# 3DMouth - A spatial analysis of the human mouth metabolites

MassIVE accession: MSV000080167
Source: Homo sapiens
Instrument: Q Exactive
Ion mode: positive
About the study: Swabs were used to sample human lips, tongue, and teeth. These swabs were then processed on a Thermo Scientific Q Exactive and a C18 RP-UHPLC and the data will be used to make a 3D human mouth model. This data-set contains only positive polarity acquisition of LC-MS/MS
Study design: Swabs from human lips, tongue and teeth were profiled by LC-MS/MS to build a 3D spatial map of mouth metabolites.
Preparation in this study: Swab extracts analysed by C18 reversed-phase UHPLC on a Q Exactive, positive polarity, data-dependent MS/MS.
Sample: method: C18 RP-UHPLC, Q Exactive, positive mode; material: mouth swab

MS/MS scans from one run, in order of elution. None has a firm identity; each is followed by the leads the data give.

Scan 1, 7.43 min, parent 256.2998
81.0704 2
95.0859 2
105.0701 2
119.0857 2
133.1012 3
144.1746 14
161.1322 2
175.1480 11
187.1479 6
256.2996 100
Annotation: Best ion formula, uncertain: C17H38N+.

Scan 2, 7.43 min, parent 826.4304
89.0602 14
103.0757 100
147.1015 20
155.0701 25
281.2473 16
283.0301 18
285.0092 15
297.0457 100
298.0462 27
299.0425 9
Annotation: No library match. No confident formula. Fragments with one fitting formula: 103.0757 C5H11O2+, 89.0602 C4H9O2+.

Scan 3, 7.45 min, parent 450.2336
89.0601 5 C4H9O2+
103.0756 7 C5H11O2+
111.0443 12 C6H7O2+
155.0701 100
156.0734 11
173.0807 24 C8H13O4+
217.1068 17 C10H17O5+
389.1801 10 C18H29O9+ (loss of C2H7NO)
433.2064 79 C20H33O10+ (loss of NH3)
434.2096 23
Annotation: [M+NH4]+ of C20H32O10, probably 1,4,7,14,17,20-hexaoxacyclohexacosane-8,13,21,26-tetrone, O=C1CCCCC(=O)OCCOCCOC(=O)CCCCC(=O)OCCOCCO1.
Ranked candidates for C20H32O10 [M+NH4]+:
- 1,4,7,14,17,20-hexaoxacyclohexacosane-8,13,21,26-tetrone, O=C1CCCCC(=O)OCCOCCOC(=O)CCCCC(=O)OCCOCCO1: 0.74
- other: 0.26

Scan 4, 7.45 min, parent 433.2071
83.0496 7 C5H7O+
111.0442 14 C6H7O2+
127.0754 5 C7H11O2+
129.0546 5 C6H9O3+
155.0701 100
156.0734 10
173.0807 22 C8H13O4+
217.1068 16 C10H17O5+
389.1799 9 C18H29O9+ (loss of C2H4O)
433.2063 37 C20H33O10+ precursor
Annotation: [M+H]+ of C20H32O10; best candidate, uncertain: 1,4,7,14,17,20-hexaoxacyclohexacosane-8,13,21,26-tetrone, O=C1CCCCC(=O)OCCOCCOC(=O)CCCCC(=O)OCCOCCO1. Likely class: Carboxylic acids and derivatives.
Ranked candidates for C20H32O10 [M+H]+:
- 1,4,7,14,17,20-hexaoxacyclohexacosane-8,13,21,26-tetrone, O=C1CCCCC(=O)OCCOCCOC(=O)CCCCC(=O)OCCOCCO1: 0.67
- other: 0.33

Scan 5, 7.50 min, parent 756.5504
87.0446 5 C4H7O2+
89.0602 29 C4H9O2+
103.0757 49 C5H11O2+
133.0859 18 C6H13O3+
147.1014 11 C7H15O3+
155.0702 19
173.0808 6 C8H13O4+
217.1068 6 C10H17O5+
281.2471 100 C18H33O2+
282.2505 22
Annotation: Likely formula C38H74O13 ([M+NH4]+, ion C38H78NO13+).
Ranked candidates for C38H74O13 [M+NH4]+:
- CCCCCCC=CCCCCCCCC(=O)OCCOCCOCCOCCOCCOCCOCCOCCOCCOCCOCCO (in silico): 0.10
- CCCCCCC(O)CC=CCCCCCCCC(=O)OCCOCCOCCOCCOCCOCCOCCOCCOCCOCCO (in silico): 0.03
- other: 0.87

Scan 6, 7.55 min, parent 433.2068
83.0497 7 C5H7O+
111.0443 14 C6H7O2+
127.0754 4 C7H11O2+
129.0547 4 C6H9O3+
155.0701 100
156.0734 10
173.0807 21 C8H13O4+
217.1068 16 C10H17O5+
389.1801 8 C18H29O9+ (loss of C2H4O)
433.2065 36 C20H33O10+ precursor
Annotation: [M+H]+ of C20H32O10; best candidate, uncertain: 1,4,7,14,17,20-hexaoxacyclohexacosane-8,13,21,26-tetrone, O=C1CCCCC(=O)OCCOCCOC(=O)CCCCC(=O)OCCOCCO1. Likely class: Carboxylic acids and derivatives.
Ranked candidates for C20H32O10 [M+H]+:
- 1,4,7,14,17,20-hexaoxacyclohexacosane-8,13,21,26-tetrone, O=C1CCCCC(=O)OCCOCCOC(=O)CCCCC(=O)OCCOCCO1: 0.67
- other: 0.33

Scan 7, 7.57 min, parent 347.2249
89.0060 86 C3H5OS+
90.0096 3
105.0007 6 C3H5O2S+
115.0214 34 C5H7OS+
123.0917 6
133.0317 6 C5H9O2S+
143.0160 100 C6H7O2S+
144.0194 7
161.0265 9 C6H9O3S+
179.0370 4
Annotation: [M+H]+ of C18H34O4S; a weak lead is 3-(3-dodecoxy-3-oxopropyl)sulfanylpropanoic acid, CCCCCCCCCCCCOC(=O)CCSCCC(=O)O or something close to it.
Ranked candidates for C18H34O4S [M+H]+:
- 3-(3-dodecoxy-3-oxopropyl)sulfanylpropanoic acid, CCCCCCCCCCCCOC(=O)CCSCCC(=O)O: 0.61
- other: 0.39

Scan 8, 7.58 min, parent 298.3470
83.0868 2
95.0859 3
97.1015 3 C7H13+
109.1015 2
186.2215 22 C12H28N+
187.2247 3
253.2524 3
256.2635 4
257.2664 5
298.3463 100 C20H44N+ precursor
Annotation: Best ion formula, uncertain: C20H44N+. A better scan would help confirm this.

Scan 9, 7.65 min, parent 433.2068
83.0496 7 C5H7O+
111.0442 14 C6H7O2+
127.0754 4 C7H11O2+
129.0546 4 C6H9O3+
155.0701 100
156.0734 10
173.0807 22 C8H13O4+
217.1067 16 C10H17O5+
389.1800 9 C18H29O9+ (loss of C2H4O)
433.2063 37 C20H33O10+ precursor
Annotation: [M+H]+ of C20H32O10; best candidate, uncertain: 1,4,7,14,17,20-hexaoxacyclohexacosane-8,13,21,26-tetrone, O=C1CCCCC(=O)OCCOCCOC(=O)CCCCC(=O)OCCOCCO1.
Ranked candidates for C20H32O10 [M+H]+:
- 1,4,7,14,17,20-hexaoxacyclohexacosane-8,13,21,26-tetrone, O=C1CCCCC(=O)OCCOCCOC(=O)CCCCC(=O)OCCOCCO1: 0.67
- other: 0.33

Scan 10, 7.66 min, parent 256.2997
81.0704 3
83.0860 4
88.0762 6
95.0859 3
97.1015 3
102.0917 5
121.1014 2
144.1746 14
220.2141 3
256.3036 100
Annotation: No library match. No confident formula. Fragments with one fitting formula: 144.1746 C9H22N+.

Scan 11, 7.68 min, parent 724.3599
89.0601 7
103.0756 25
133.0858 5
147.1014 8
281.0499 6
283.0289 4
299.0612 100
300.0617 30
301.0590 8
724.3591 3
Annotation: Reads as siloxane background ion.

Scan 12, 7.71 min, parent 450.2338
83.0497 5 C5H7O+
89.0601 4 C4H9O2+
111.0443 12 C6H7O2+
155.0701 100
156.0734 11
173.0807 22 C8H13O4+
217.1068 17 C10H17O5+
389.1799 11 C18H29O9+ (loss of C2H7NO)
433.2063 86 C20H33O10+ (loss of NH3)
434.2097 24
Annotation: [M+NH4]+ of C20H32O10, probably 1,4,7,14,17,20-hexaoxacyclohexacosane-8,13,21,26-tetrone, O=C1CCCCC(=O)OCCOCCOC(=O)CCCCC(=O)OCCOCCO1.
Ranked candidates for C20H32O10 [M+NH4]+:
- 1,4,7,14,17,20-hexaoxacyclohexacosane-8,13,21,26-tetrone, O=C1CCCCC(=O)OCCOCCOC(=O)CCCCC(=O)OCCOCCO1: 0.74
- other: 0.26

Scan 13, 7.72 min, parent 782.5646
81.0704 17 C6H9+
89.0602 42 C4H9O2+
95.0859 19 C7H11+
103.0757 60 C5H11O2+
109.1015 9 C8H13+
133.0859 28 C6H13O3+
147.1014 13 C7H15O3+
200.2371 9 C13H30N+
307.2627 100 C20H35O2+
308.2660 23
Annotation: Likely formula C40H76O13 ([M+NH4]+, ion C40H80NO13+).
Ranked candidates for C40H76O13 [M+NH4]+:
- CCCCCC=CCC=CCCCCCCCC(=O)OCCOCCOCCOCCOCCOCCOCCOCCOCCOCCOCCO (in silico): 0.20
- other: 0.80

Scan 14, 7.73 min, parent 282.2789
81.0704 24 C6H9+
83.0860 40 C6H11+
95.0859 31 C7H11+
97.1015 39 C7H13+
100.0760 25 C5H10NO+
121.1013 20 C9H13+
135.1167 26 C10H15+
247.2417 32 C18H31+ (loss of H2O + NH3)
265.2522 23 C18H33O+ (loss of NH3)
282.2787 100 C18H36NO+ precursor
Annotation: A weak lead: FA 18:1 amide, C18H35NO, [M+H]+.

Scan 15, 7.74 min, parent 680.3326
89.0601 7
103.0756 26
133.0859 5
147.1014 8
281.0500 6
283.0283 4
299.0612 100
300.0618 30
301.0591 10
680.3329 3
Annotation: Reads as siloxane background ion.
